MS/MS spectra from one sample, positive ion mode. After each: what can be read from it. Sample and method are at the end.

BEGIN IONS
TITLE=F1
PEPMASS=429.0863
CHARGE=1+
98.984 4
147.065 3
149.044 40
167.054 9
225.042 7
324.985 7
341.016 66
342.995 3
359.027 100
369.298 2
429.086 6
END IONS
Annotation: Likely siloxane background ion. (p = 0.95). tR 23.9 min.

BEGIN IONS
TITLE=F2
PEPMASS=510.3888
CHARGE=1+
104.106 100 C5H14NO+
124.999 5 C2H6O4P+
167.979 3
184.072 24 C5H15NO4P+
449.238 6
510.389 30 C26H57NO6P+ precursor
END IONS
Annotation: Likely the lipid LPC O-18:0 (C26H56NO6P, [M+H]+). (p = 0.75). tR 24.0 min.

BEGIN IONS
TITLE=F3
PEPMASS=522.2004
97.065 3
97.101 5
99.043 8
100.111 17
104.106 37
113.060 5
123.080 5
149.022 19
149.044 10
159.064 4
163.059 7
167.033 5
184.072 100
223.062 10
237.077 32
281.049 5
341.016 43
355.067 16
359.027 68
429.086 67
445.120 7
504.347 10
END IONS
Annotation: By mass alone: 123.080 C8H11O+, 104.106 C5H14NO+, 100.111 C6H14N+, 99.043 C5H7O2+. Formula: undetermined. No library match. tR 23.7 min.

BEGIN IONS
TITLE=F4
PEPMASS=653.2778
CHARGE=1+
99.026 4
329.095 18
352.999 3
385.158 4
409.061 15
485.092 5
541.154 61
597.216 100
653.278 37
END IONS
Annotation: Mass differences fit C4H8 to 597.216. Formula candidates: C36H42N2NaO8+ (score 0.08, explains 95%). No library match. tR 24.2 min.

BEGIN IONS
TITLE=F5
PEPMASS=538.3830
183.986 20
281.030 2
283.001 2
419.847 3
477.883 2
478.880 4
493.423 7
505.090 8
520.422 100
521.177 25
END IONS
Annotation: The ion is C27H57NO7P+. This scan alone may not settle the call. Much of the strong signal is not assigned to this ion. tR 23.8 min.

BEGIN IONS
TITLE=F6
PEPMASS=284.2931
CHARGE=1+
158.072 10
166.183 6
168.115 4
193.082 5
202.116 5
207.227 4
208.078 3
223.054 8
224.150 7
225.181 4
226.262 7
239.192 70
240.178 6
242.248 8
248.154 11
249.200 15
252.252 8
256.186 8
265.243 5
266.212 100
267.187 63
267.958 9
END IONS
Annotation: Ion formula probably C18H38NO+. Much of the strong signal is not assigned to this ion. tR 24.1 min.

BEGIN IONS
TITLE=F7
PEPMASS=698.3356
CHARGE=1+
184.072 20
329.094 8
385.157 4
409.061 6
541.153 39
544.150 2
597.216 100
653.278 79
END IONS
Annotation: Mass differences fit C2H7N to 653.278. Formula candidates: C34H52NO14+ (score 0.10, explains 77%). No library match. tR 24.2 min.

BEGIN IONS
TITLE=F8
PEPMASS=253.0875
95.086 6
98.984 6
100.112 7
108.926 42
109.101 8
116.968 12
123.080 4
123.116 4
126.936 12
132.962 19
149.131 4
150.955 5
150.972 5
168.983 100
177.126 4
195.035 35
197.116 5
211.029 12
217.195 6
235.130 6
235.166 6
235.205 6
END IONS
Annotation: By mass alone: 109.101 C8H13+, 95.086 C7H11+. Formula: undetermined. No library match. tR 24.1 min.

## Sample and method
Species: Mus musculus
Instrument: LTQ Orbitrap Velos Pro
Time: 7 days
Material: lung
Method: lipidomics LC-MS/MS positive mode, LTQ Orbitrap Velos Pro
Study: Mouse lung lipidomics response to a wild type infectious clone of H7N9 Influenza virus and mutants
Keywords: omics, lipidomics, H7N9
Accession: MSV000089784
